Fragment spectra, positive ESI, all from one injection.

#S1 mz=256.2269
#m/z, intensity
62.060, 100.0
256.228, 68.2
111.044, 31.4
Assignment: Tentative composition C15H30NO2+. Retention time: 104 s. CE 30.
Peaks:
m/z 62.060 C2H8NO+
m/z 111.044 C6H7O2+
m/z 256.228 precursor

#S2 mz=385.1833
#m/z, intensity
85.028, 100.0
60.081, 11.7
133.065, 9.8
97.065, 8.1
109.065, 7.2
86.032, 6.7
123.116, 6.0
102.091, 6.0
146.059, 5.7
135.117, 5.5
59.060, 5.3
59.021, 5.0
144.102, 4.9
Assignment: By mass alone: 135.117 C10H15+, 123.116 C9H15+, 109.065 C7H9O+, 102.091 C5H12NO+, 97.065 C6H9O+, 85.028 C4H5O2+, 60.081 C3H10N+, 59.060 C2H7N2+. No formula scored well. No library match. The spectrum may be mixed. Retention time: 106 s. CE 30.

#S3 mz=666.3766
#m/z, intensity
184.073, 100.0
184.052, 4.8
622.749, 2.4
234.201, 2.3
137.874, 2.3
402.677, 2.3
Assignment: Ranked ion formulas (unconfirmed): C35H57NO9P+ 0.35. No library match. Retention time: 128 s. CE 30.

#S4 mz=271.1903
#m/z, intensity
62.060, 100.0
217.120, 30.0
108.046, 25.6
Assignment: Tentative composition C15H27O4+. Another ion of the same compound would help confirm this. Some main peaks are unassigned, so the spectrum may be mixed. The spectrum may be mixed. Retention time: 125 s. CE 30.

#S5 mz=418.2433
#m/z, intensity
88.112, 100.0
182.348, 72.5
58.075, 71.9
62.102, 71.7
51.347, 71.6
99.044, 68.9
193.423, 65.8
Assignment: Tentative composition C20H36NO8+. A better scan would help confirm this. Some main peaks are unassigned, so the spectrum may be mixed. Retention time: 131 s. CE 30.

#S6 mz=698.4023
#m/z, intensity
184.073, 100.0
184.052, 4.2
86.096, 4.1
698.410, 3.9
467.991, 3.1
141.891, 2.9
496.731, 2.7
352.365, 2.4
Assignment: Ranked ion formulas (unconfirmed): C36H61NO10P+ 0.56. If C36H61NO10P+: main product ions: 184.073 C5H15NO4P+, 86.096 C5H12N+. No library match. Retention time: 124 s. CE 30.

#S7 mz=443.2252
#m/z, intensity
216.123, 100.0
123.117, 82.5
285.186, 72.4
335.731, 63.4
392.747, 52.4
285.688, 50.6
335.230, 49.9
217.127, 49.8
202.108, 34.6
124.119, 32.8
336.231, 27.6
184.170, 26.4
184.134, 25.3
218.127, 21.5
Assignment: By mass alone: 123.117 C9H15+. No formula scored well. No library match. The spectrum may be mixed. Retention time: 108 s. CE 30.

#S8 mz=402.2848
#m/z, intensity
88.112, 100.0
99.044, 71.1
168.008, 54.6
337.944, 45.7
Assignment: Tentative composition C21H40NO6+. The spectrum may be mixed. Retention time: 107 s. CE 30.
Peaks:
m/z 88.112 C5H14N+
m/z 99.044 C5H7O2+

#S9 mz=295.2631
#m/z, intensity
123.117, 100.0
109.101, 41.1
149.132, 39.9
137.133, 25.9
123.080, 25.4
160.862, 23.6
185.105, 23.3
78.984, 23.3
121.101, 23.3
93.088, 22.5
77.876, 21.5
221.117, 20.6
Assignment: Tentative composition C19H35O2+. The spectrum may be mixed. Retention time: 132 s. CE 30.
Peaks:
m/z 109.101 C8H13+
m/z 121.101 C9H13+
m/z 123.080 C8H11O+
m/z 123.117 C9H15+
m/z 149.132 C11H17+
Ranked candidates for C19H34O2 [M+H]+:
methyl (2E,4E,6S)-4,6-dimethylhexadeca-2,4-dienoate, CCCCCCCCCCC(C)C=C(C)C=CC(=O)OC 0.14
other 0.86

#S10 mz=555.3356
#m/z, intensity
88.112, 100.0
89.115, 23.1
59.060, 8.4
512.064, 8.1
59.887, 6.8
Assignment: By mass alone: 88.112 C5H14N+, 59.060 C2H7N2+. No formula scored well. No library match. Retention time: 101 s. CE 30.

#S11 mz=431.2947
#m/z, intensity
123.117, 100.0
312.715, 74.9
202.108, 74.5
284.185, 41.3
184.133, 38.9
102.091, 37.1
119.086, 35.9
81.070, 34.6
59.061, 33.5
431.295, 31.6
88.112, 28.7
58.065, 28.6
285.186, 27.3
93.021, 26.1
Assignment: By mass alone: 123.117 C9H15+, 119.086 C9H11+, 102.091 C5H12NO+, 88.112 C5H14N+, 81.070 C6H9+, 59.061 C2H7N2+, 58.065 C3H8N+. No formula scored well. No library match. The spectrum may be mixed. Retention time: 119 s. CE 30.

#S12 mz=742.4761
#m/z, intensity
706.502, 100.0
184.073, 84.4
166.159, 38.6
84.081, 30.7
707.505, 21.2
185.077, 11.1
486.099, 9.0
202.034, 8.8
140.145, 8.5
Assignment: By mass alone: 166.159 C11H20N+, 84.081 C5H10N+. No formula scored well. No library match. Retention time: 119 s. CE 30.

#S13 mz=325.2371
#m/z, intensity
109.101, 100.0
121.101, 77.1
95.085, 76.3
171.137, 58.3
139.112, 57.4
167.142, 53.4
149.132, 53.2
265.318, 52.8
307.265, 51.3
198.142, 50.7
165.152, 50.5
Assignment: Tentative composition C19H33O4+. The spectrum may be mixed. Retention time: 95 s. CE 30.
Peaks:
m/z 95.085 C7H11+
m/z 109.101 C8H13+
m/z 121.101 C9H13+
m/z 139.112 C9H15O+
m/z 149.132 C11H17+
m/z 167.142 C11H19O+
m/z 171.137 C10H19O2+
Ranked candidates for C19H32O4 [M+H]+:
Cyclonerodiol A, CC(=O)OC1(C)CCC(C(C)(CCC=C(C)C)OC(C)=O)C1C 0.10
C=CC(C)(CCC1C(C)(C)CCCC1(C)OC(C)=O)OC(C)=O 0.05
11,12-Diacetoxydrimane, CC(=O)OCC1CCC2C(C)(C)CCCC2(C)C1COC(C)=O 0.04
other 0.81

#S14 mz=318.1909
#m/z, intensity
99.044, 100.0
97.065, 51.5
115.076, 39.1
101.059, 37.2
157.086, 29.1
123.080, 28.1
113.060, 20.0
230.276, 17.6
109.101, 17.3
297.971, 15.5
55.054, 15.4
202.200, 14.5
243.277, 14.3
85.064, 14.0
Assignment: Tentative composition C15H28NO6+. Retention time: 123 s. CE 30.
Peaks:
m/z 55.054 C4H7+
m/z 85.064 C5H9O+
m/z 97.065 C6H9O+
m/z 99.044 C5H7O2+
m/z 101.059 C5H9O2+
m/z 109.101 C8H13+
m/z 113.060 C6H9O2+
m/z 115.076 C6H11O2+
m/z 123.080 C8H11O+
m/z 157.086 C8H13O3+

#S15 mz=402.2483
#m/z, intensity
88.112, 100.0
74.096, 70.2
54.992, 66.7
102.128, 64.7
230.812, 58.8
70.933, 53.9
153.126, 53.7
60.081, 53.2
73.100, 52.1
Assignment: Tentative composition C20H36NO7+. A better scan would help confirm this. The spectrum may be mixed. Retention time: 102 s. CE 30.
Peaks:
m/z 60.081 C3H10N+
m/z 74.096 C4H12N+
m/z 88.112 C5H14N+
m/z 102.128 C6H16N+
m/z 153.126 C10H17O+

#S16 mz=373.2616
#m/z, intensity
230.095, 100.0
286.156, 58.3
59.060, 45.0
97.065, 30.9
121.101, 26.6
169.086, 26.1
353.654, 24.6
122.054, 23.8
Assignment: By mass alone: 169.086 C9H13O3+, 121.101 C9H13+, 97.065 C6H9O+, 59.060 C2H7N2+. No formula scored well. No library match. The spectrum may be mixed. Retention time: 122 s. CE 30.

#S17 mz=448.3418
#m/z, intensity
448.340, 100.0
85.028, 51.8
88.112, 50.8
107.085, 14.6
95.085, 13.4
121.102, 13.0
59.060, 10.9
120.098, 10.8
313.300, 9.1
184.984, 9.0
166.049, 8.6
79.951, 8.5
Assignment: Tentative composition C27H46NO4+. The spectrum may be mixed. Retention time: 123 s. CE 30.
Peaks:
m/z 85.028 C4H5O2+
m/z 88.112 C5H14N+
m/z 95.085 C7H11+
m/z 107.085 C8H11+
m/z 166.049 C8H8NO3+
m/z 448.340 precursor

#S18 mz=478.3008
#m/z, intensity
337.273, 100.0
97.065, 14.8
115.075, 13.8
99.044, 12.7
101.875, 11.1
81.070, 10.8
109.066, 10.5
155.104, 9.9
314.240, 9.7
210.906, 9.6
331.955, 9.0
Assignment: By mass alone: 115.075 C6H11O2+, 99.044 C5H7O2+, 97.065 C6H9O+, 81.070 C6H9+. No formula scored well. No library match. Retention time: 137 s. CE 30.

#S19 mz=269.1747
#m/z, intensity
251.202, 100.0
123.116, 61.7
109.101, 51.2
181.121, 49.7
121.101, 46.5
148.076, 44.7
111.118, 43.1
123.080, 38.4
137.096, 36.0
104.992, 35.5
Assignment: Tentative composition C15H25O4+. A better scan would help confirm this. The spectrum may be mixed. Retention time: 98 s. CE 30.
Peaks:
m/z 109.101 C8H13+
m/z 121.101 C9H13+
m/z 123.080 C8H11O+
m/z 123.116 C9H15+
m/z 137.096 C9H13O+
m/z 181.121 C11H17O2+ (loss of C4H8O2)

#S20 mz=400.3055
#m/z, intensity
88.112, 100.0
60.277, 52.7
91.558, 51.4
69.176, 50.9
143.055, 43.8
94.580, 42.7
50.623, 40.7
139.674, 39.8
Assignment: Tentative composition C22H42NO5+. A better scan would help confirm this. Some main peaks are unassigned, so the spectrum may be mixed. The spectrum may be mixed. Retention time: 135 s. CE 30.

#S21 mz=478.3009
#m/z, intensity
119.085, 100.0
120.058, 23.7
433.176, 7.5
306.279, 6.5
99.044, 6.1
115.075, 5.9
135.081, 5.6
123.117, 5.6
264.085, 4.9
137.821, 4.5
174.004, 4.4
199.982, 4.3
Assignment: By mass alone: 123.117 C9H15+, 119.085 C9H11+, 115.075 C6H11O2+, 99.044 C5H7O2+. No formula scored well. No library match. The spectrum may be mixed. Retention time: 110 s. CE 30.

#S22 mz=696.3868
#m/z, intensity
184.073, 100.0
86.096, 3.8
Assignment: Ranked ion formulas (unconfirmed): C36H59NO10P+ 0.69. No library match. Retention time: 99 s. CE 30.

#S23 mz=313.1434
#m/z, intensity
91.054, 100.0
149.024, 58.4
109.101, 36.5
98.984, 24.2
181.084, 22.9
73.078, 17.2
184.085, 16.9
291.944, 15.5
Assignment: [M+H]+ of C19H20O4; a weak lead is Benzyl butyl phthalate, CCCCOC(=O)c1ccccc1C(=O)OCc1ccccc1 or something close to it. Likely class: Benzene and substituted derivatives. The spectrum may be mixed. Retention time: 120 s. CE 30.
Peaks:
m/z 91.054 C7H7+
m/z 109.101 C8H13+
m/z 149.024 C8H5O3+
Ranked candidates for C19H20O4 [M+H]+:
Benzyl butyl phthalate, CCCCOC(=O)c1ccccc1C(=O)OCc1ccccc1 0.62
other 0.38

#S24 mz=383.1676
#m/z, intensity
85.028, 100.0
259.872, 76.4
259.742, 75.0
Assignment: Tentative composition C17H28NaO8+. Another ion of the same compound would help confirm this. The spectrum may be mixed. Retention time: 101 s. CE 30.

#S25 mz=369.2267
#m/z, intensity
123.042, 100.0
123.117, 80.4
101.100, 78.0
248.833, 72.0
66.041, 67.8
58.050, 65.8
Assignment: Tentative composition C20H33O6+. Another ion of the same compound would help confirm this. Some main peaks are unassigned, so the spectrum may be mixed. The spectrum may be mixed. Retention time: 134 s. CE 30.

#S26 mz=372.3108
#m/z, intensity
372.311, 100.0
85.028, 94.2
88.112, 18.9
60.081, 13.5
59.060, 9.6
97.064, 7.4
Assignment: Tentative composition C21H42NO4+. Likely class: Fatty Acyls. Retention time: 110 s. CE 30.
Peaks:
m/z 60.081 C3H10N+
m/z 85.028 C4H5O2+
m/z 88.112 C5H14N+
m/z 97.064 C6H9O+
m/z 372.311 precursor

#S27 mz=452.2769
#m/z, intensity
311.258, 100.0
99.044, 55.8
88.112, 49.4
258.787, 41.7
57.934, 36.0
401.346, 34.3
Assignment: Likely the lipid LPE 16:1 (C21H42NO7P, [M+H]+). The spectrum may be mixed. Retention time: 136 s. CE 30.
Peaks:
m/z 88.112 C5H14N+
m/z 99.044 C5H7O2+
m/z 311.258 C19H35O3+

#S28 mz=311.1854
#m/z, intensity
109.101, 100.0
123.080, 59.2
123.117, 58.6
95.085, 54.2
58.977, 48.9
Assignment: Tentative composition C17H27O5+. A better scan would help confirm this. The spectrum may be mixed. Retention time: 99 s. CE 30.
Peaks:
m/z 95.085 C7H11+
m/z 109.101 C8H13+
m/z 123.080 C8H11O+
m/z 123.117 C9H15+

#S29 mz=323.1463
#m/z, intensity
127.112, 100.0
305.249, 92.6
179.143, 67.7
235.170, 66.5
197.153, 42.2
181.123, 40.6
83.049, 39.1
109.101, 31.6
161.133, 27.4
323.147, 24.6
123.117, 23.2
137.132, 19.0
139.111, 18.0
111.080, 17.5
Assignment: Tentative composition C15H24NaO6+. Another ion of the same compound would help confirm this. The spectrum may be mixed. Retention time: 107 s. CE 30.
Peaks:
m/z 83.049 C5H7O+
m/z 109.101 C8H13+
m/z 111.080 C7H11O+
m/z 123.117 C9H15+
m/z 127.112 C8H15O+
m/z 137.132 C10H17+
m/z 139.111 C9H15O+
m/z 161.133 C12H17+
m/z 179.143 C12H19O+
m/z 197.153 C12H21O2+
m/z 323.147 precursor

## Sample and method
Organism: Caenorhabditis elegans
Acquired on: Thermo Orbitrap ID-X Tribrid
Medium: NGM plates with OP50, 51 mM NaCl
Genotype: wild type
Time: day 1 adult
Material: whole worms (day 1 adults)
Method: positive mode lipidomics, C18
Run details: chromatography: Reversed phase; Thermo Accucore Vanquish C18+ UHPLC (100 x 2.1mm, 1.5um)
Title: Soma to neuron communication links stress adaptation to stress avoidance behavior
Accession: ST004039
